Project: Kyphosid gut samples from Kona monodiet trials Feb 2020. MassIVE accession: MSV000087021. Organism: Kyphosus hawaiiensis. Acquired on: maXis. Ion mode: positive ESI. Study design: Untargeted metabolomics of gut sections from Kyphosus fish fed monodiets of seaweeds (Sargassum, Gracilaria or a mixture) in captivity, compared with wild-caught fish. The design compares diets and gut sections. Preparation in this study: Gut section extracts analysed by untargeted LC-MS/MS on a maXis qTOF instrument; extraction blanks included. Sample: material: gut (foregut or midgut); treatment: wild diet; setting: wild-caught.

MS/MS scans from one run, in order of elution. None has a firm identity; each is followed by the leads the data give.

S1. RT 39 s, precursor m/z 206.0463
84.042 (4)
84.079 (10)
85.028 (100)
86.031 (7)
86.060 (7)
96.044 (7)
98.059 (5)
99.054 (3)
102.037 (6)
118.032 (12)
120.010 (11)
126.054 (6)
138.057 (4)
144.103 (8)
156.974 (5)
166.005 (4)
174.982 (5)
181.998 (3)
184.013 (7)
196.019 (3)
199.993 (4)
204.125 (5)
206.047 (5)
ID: Low-mass fragments fit 86.060 C4H8NO+, 85.028 C4H5O2+. Tentative formulas, best first: C10H8NO4+, score 0.16. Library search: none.

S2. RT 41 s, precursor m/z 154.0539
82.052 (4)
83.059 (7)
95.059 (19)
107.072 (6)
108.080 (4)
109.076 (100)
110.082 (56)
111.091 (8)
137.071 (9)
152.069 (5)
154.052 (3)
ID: Low-mass fragments fit 109.076 C6H9N2+, 95.059 C5H7N2+. Formula: undetermined. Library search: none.

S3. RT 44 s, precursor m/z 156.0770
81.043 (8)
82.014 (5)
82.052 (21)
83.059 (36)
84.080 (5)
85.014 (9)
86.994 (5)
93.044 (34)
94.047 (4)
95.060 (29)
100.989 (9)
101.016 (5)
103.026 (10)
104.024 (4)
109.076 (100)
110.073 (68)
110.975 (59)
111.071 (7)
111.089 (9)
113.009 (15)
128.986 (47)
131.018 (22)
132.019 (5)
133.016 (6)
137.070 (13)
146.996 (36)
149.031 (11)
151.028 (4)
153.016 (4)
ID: Composition C6H10N3O2+; not identified further.
